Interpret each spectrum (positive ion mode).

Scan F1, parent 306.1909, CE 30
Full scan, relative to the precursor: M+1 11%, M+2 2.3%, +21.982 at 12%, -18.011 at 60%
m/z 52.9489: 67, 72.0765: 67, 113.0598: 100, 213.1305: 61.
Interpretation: Ion formula probably C14H28NO6+. Some main peaks are unassigned, so the spectrum may be mixed. RT 29.8 min.

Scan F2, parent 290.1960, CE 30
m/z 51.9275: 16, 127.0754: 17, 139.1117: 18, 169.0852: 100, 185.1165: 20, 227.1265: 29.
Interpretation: Ion C14H28NO5+, likely [M+NH4]+ of C14H24O5; structure open. Some main peaks are unassigned, so the spectrum may be mixed. The spectrum may be mixed. RT 29.8 min.

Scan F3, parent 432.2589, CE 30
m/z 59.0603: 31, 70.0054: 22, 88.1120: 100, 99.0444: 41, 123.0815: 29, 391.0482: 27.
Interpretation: Ion formula probably C21H38NO8+. A better scan would help confirm this. Estimated probability 0.77. The spectrum may be mixed. RT 29.8 min.
Peak assignments: 99.0444 C5H7O2+; 88.1120 C5H14N+

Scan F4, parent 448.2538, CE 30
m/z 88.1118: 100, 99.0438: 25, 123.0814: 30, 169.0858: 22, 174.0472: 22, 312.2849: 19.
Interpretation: Small ions: 169.0858 C9H13O3+, 99.0438 C5H7O2+, 88.1118 C5H14N+. The spectrum may be mixed. RT 29.8 min.

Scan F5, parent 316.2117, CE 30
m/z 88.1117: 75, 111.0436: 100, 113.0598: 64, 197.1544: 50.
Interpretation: Ion formula probably C16H30NO5+. A better scan would help confirm this. Estimated probability 0.88. The spectrum may be mixed. RT 29.8 min.
Peak assignments: 113.0598 C6H9O2+; 111.0436 C6H7O2+; 88.1117 C5H14N+

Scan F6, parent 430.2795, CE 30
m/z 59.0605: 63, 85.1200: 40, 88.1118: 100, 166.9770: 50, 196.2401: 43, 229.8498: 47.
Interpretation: Ion formula probably C22H40NO7+. Another ion of the same compound would help confirm this. Some main peaks are unassigned, so the spectrum may be mixed. The spectrum may be mixed. RT 29.8 min.

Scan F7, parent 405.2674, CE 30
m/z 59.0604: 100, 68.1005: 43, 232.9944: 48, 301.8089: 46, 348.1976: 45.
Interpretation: Ion formula probably C20H38NO7+. The selected precursor is its M+1 isotope peak. The spectrum may be mixed. RT 29.8 min.

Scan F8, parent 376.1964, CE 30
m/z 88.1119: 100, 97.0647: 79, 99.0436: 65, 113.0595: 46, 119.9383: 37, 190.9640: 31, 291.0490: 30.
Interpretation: Ion formula probably C17H30NO8+. Estimated probability 0.57. The spectrum may be mixed. RT 29.8 min.
Peak assignments: 113.0595 C6H9O2+; 99.0436 C5H7O2+; 97.0647 C6H9O+; 88.1119 C5H14N+

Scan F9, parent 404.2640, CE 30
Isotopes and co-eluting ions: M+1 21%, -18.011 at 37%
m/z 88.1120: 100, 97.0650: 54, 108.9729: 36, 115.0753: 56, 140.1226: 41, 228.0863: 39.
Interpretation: Ion formula probably C20H38NO7+. Estimated probability 0.51. RT 29.8 min.
Peak assignments: 115.0753 C6H11O2+; 97.0650 C6H9O+; 88.1120 C5H14N+

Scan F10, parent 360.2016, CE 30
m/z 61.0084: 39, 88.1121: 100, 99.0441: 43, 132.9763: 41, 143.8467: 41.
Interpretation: Ion formula probably C17H30NO7+. A better scan would help confirm this. Estimated probability 0.87. The spectrum may be mixed. RT 29.8 min.
Peak assignments: 132.9763 C3HO6+; 99.0441 C5H7O2+; 88.1121 C5H14N+

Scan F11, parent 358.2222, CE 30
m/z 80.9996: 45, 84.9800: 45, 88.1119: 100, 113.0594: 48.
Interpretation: Ion formula probably C18H32NO6+. A better scan would help confirm this. Estimated probability 0.83. The spectrum may be mixed. RT 29.8 min.
Peak assignments: 113.0594 C6H9O2+; 88.1119 C5H14N+

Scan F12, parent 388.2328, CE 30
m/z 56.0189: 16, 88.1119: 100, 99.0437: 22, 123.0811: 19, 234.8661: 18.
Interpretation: Ion formula probably C19H34NO7+. A better scan would help confirm this. Estimated probability 0.86. The spectrum may be mixed. RT 29.8 min.
Peak assignments: 123.0811 C8H11O+; 99.0437 C5H7O2+; 88.1119 C5H14N+

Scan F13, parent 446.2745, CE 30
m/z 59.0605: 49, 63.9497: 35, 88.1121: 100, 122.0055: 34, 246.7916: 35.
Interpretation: Ion formula probably C22H40NO8+. A better scan would help confirm this. Some main peaks are unassigned, so the spectrum may be mixed. The spectrum may be mixed. RT 29.8 min.

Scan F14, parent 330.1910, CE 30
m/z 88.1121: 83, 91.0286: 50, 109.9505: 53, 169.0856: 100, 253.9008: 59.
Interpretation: Ion formula probably C16H28NO6+. Estimated probability 0.71. The spectrum may be mixed. RT 29.8 min.
Peak assignments: 169.0856 C9H13O3+; 88.1121 C5H14N+

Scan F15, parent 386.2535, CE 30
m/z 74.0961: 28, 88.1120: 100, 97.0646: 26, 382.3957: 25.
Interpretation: Ion formula probably C20H36NO6+. A better scan would help confirm this. Estimated probability 0.88. The spectrum may be mixed. RT 29.8 min.
Peak assignments: 97.0646 C6H9O+; 88.1120 C5H14N+; 74.0961 C4H12N+

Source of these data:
Species: Caenorhabditis elegans
Mass spectrometer: Thermo Orbitrap ID-X Tribrid
This injection: method: positive mode lipidomics, C18; genotype: wild type; medium: NGM plates with OP50, 51 mM NaCl; time: day 1 adult; material: whole worms (day 1 adults); chromatography: Reversed phase; Thermo Accucore Vanquish C18+ UHPLC (100 x 2.1mm, 1.5um)
Data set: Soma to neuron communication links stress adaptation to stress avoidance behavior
